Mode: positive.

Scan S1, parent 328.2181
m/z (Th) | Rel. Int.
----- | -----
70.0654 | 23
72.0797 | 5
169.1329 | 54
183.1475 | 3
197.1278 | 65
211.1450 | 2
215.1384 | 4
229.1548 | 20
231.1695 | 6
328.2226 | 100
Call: Fragments with one fitting formula: 72.0797 C4H10N+, 70.0654 C4H8N+. It comes off at 2.5 min.

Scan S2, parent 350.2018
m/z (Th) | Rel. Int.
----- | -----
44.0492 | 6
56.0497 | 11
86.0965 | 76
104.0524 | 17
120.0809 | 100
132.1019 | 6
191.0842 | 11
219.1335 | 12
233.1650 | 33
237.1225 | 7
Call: Fragments with one fitting formula: 120.0809 C8H10N+, 86.0965 C5H12N+, 56.0497 C3H6N+, 44.0492 C2H6N+. It comes off at 2.6 min.

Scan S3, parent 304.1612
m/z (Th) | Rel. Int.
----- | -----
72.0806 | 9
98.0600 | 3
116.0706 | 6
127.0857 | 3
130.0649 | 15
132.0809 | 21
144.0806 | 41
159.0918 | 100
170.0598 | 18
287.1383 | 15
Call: Fragments with one fitting formula: 132.0809 C9H10N+, 116.0706 C5H10NO2+, 72.0806 C4H10N+. Tentative formulas, best first: C14H23N3NaO3+ (87% of fragment height). It comes off at 2.6 min.

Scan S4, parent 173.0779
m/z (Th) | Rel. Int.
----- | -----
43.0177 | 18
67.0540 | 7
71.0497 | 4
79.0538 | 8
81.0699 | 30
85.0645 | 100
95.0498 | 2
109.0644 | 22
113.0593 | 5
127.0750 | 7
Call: Tentative formulas, best first: C9H11F2O+ (76% of fragment height); C6H14NaO4+ (68% of fragment height). If C9H11F2O+: peaks explained: 109.0644 C7H9O+, 85.0645 C5H9O+, 81.0699 C6H9+, 79.0538 C6H7+, 71.0497 C4H7O+, 67.0540 C5H7+, 43.0177 C2H3O+. It comes off at 2.6 min.

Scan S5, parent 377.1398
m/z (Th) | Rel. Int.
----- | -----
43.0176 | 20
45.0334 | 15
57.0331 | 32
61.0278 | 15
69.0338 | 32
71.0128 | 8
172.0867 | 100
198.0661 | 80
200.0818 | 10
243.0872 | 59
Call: Fragments with one fitting formula: 71.0128 C3H3O2+, 69.0338 C4H5O+, 61.0278 C2H5O2+, 57.0331 C3H5O+, 45.0334 C2H5O+, 43.0176 C2H3O+. It comes off at 2.6 min.

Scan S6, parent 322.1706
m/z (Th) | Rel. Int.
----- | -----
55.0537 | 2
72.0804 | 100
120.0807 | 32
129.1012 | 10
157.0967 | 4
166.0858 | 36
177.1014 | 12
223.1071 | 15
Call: Fragments with one fitting formula: 120.0807 C8H10N+, 72.0804 C4H10N+. It comes off at 2.6 min.

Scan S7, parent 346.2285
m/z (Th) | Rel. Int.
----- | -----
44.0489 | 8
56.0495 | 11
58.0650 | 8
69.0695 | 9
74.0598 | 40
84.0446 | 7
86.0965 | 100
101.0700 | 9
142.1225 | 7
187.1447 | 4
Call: Fragments with one fitting formula: 101.0700 C4H9N2O+, 86.0965 C5H12N+, 84.0446 C4H6NO+, 74.0598 C3H8NO+, 69.0695 C5H9+, 58.0650 C3H8N+, 56.0495 C3H6N+, 44.0489 C2H6N+. It comes off at 2.7 min.

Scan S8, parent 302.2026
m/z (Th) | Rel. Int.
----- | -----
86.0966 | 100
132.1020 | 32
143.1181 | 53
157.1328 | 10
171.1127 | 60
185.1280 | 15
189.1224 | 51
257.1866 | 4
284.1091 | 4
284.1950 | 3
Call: Fragments with one fitting formula: 143.1181 C7H15N2O+, 86.0966 C5H12N+. It comes off at 2.8 min.

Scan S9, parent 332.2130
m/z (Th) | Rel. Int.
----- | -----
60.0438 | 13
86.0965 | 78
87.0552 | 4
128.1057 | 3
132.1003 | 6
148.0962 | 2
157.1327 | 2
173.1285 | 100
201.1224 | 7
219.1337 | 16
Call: Fragments with one fitting formula: 86.0965 C5H12N+, 60.0438 C2H6NO+. It comes off at 2.8 min.

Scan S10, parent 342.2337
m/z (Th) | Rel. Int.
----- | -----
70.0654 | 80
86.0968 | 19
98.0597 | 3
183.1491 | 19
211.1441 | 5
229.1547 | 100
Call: Fragments with one fitting formula: 86.0968 C5H12N+, 70.0654 C4H8N+. It comes off at 2.8 min.

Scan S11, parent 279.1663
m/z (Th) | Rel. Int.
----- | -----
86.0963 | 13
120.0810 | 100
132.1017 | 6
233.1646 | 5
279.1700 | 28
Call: Fragments with one fitting formula: 86.0963 C5H12N+. Tentative formulas, best first: C10H23N4O5+ (88% of fragment height). It comes off at 2.9 min.

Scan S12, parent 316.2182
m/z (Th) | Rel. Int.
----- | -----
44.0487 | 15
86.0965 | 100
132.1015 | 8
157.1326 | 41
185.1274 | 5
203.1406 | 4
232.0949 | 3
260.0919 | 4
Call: Fragments with one fitting formula: 86.0965 C5H12N+, 44.0487 C2H6N+. It comes off at 2.9 min.

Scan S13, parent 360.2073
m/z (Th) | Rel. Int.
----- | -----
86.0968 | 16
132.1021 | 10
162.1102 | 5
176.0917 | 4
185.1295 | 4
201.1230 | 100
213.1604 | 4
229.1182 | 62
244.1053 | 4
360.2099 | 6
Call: Fragments with one fitting formula: 132.1021 C6H14NO2+, 86.0968 C5H12N+. It comes off at 2.9 min.

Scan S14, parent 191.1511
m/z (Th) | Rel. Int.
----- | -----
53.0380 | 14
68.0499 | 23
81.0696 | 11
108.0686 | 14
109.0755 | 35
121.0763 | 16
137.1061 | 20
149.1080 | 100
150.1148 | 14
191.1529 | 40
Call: C12H19N2+; most likely C12H18N2 as [M+H]+. No structure assigned. It comes off at 2.9 min.
Peaks: 53.0380 C4H5+; 68.0499 C4H6N+; 81.0696 C6H9+; 108.0686 C6H8N2+•; 109.0755 C6H9N2+ (loss of C6H10); 121.0763 C7H9N2+ (loss of C5H10); 137.1061 C8H13N2+ (loss of C4H6); 149.1080 C9H13N2+ (loss of C3H6); 150.1148 C9H14N2+•; 191.1529 C12H19N2+ precursor

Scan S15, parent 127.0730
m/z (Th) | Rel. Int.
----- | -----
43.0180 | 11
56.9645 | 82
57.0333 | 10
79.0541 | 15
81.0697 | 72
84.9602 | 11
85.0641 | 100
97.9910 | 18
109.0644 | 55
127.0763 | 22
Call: C7H11O2+; most likely C7H10O2 as [M+H]+. No structure assigned. It comes off at 2.9 min.
Peaks: 43.0180 C2H3O+ (loss of C5H8O); 57.0333 C3H5O+ (loss of C4H6O); 79.0541 C6H7+ (loss of CH4O2); 81.0697 C6H9+ (loss of CH2O2); 85.0641 C5H9O+ (loss of C2H2O); 109.0644 C7H9O+ (loss of H2O); 127.0763 C7H11O2+ precursor

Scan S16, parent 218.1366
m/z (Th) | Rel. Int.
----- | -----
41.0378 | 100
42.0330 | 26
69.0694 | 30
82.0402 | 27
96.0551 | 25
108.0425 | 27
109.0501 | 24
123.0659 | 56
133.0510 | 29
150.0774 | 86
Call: Fragments with one fitting formula: 96.0551 C4H6N3+, 69.0694 C5H9+, 42.0330 C2H4N+, 41.0378 C3H5+. It comes off at 3.0 min.

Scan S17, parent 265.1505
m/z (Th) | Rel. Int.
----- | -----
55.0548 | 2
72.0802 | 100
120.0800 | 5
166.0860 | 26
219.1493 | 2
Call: Fragments with one fitting formula: 72.0802 C4H10N+. It comes off at 3.0 min.

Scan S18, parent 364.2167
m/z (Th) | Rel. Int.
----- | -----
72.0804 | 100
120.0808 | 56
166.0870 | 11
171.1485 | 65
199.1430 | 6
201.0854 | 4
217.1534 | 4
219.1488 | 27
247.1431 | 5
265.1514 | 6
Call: Fragments with one fitting formula: 120.0808 C8H10N+, 72.0804 C4H10N+. It comes off at 3.0 min.

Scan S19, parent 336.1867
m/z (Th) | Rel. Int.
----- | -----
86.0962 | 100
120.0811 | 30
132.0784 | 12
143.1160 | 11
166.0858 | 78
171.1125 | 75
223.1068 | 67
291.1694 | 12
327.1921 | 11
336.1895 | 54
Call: Fragments with one fitting formula: 120.0811 C8H10N+, 86.0962 C5H12N+. It comes off at 3.1 min.

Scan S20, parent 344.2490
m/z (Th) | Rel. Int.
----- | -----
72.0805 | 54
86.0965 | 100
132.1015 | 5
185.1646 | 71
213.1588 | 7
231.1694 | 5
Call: Fragments with one fitting formula: 86.0965 C5H12N+, 72.0805 C4H10N+. It comes off at 3.1 min.

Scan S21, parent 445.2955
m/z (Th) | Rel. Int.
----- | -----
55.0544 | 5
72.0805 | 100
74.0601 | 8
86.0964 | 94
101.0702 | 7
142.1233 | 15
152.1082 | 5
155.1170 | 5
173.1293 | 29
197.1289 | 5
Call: Fragments with one fitting formula: 142.1233 C8H16NO+, 101.0702 C4H9N2O+, 86.0964 C5H12N+, 74.0601 C3H8NO+, 72.0805 C4H10N+. It comes off at 3.2 min.

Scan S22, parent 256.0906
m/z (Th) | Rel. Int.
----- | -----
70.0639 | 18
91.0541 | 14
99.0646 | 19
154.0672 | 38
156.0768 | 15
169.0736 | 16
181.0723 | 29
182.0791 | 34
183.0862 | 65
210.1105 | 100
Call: Fragments with one fitting formula: 91.0541 C7H7+. It comes off at 3.2 min.

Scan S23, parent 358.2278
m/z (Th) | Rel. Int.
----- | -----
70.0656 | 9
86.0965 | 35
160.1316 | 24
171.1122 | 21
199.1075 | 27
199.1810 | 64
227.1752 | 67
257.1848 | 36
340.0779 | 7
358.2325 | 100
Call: Fragments with one fitting formula: 86.0965 C5H12N+, 70.0656 C4H8N+. It comes off at 3.2 min.

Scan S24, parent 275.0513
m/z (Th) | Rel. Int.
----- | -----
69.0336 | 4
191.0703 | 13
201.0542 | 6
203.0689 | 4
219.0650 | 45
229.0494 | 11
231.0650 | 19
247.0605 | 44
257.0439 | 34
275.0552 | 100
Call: Ion formula probably C14H11O6+. It comes off at 3.2 min.
Peaks: 69.0336 C4H5O+; 191.0703 C11H11O3+ (loss of C3O3); 201.0542 C12H9O3+ (loss of C2H2O3); 203.0689 C12H11O3+ (loss of C2O3); 219.0650 C12H11O4+ (loss of C2O2); 229.0494 C13H9O4+ (loss of CH2O2); 231.0650 C13H11O4+ (loss of CO2); 247.0605 C13H11O5+ (loss of CO); 257.0439 C14H9O5+ (loss of H2O); 275.0552 C14H11O6+ precursor

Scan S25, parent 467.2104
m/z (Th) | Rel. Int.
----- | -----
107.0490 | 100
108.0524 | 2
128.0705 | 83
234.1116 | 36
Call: Tentative formulas, best first: C25H31N4O3S+ (100% of fragment height). It comes off at 3.2 min.

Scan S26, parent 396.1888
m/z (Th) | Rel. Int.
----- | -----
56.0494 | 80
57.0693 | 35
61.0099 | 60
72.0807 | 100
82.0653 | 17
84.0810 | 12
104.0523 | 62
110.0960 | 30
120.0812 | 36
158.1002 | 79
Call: Ion formula probably C17H31KN3O5+. This ion alone may not settle the call. It comes off at 3.3 min.
Peaks: 56.0494 C3H6N+; 57.0693 C4H9+; 72.0807 C4H10N+; 82.0653 C5H8N+; 84.0810 C5H10N+; 110.0960 C7H12N+; 120.0812 C8H10N+

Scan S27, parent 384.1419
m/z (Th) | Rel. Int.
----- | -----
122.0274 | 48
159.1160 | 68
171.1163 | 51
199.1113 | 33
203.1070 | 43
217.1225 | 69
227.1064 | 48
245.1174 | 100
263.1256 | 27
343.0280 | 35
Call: Fragments with one fitting formula: 171.1163 C13H15+, 159.1160 C12H15+. It comes off at 3.3 min.

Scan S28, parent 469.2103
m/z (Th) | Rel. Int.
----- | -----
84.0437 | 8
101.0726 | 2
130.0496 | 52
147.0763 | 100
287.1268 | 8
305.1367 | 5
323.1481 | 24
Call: Fragments with one fitting formula: 130.0496 C5H8NO3+, 84.0437 C4H6NO+. It comes off at 3.4 min.

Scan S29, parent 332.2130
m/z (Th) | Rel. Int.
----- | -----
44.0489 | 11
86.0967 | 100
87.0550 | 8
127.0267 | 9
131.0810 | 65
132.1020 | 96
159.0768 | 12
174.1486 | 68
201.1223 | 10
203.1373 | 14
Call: Fragments with one fitting formula: 132.1020 C6H14NO2+, 131.0810 C5H11N2O2+, 87.0550 C3H7N2O+, 86.0967 C5H12N+, 44.0489 C2H6N+. It comes off at 3.4 min.

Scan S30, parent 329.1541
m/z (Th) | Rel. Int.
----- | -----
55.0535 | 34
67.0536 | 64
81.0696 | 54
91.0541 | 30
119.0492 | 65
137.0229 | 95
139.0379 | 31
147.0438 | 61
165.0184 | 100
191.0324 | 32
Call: Fragments with one fitting formula: 91.0541 C7H7+, 81.0696 C6H9+, 67.0536 C5H7+, 55.0535 C4H7+. It comes off at 3.4 min.

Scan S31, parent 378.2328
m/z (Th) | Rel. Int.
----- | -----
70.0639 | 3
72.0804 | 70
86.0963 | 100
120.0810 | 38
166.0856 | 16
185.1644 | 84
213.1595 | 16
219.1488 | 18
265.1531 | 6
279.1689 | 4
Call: Fragments with one fitting formula: 120.0810 C8H10N+, 86.0963 C5H12N+, 72.0804 C4H10N+. It comes off at 3.4 min.

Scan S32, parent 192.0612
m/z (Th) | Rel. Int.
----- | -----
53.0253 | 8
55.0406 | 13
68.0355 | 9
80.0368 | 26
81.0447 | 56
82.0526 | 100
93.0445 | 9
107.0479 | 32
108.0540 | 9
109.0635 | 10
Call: Tentative formulas, best first: C5H10N3O5+ (76% of fragment height). It comes off at 3.5 min.

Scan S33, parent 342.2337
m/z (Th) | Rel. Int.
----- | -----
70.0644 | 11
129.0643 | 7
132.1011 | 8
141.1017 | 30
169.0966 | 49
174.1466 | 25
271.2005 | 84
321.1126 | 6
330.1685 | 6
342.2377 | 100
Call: Fragments with one fitting formula: 70.0644 C4H8N+. It comes off at 3.6 min.

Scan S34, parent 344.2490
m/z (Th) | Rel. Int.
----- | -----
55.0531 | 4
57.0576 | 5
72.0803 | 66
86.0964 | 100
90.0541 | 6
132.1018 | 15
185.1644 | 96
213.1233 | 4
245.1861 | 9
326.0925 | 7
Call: Fragments with one fitting formula: 90.0541 C3H8NO2+, 86.0964 C5H12N+, 72.0803 C4H10N+. It comes off at 3.6 min.

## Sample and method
Organism: Penicillium atrosanguineum
MS platform: 6545 Q-TOF LC/MS
Preparation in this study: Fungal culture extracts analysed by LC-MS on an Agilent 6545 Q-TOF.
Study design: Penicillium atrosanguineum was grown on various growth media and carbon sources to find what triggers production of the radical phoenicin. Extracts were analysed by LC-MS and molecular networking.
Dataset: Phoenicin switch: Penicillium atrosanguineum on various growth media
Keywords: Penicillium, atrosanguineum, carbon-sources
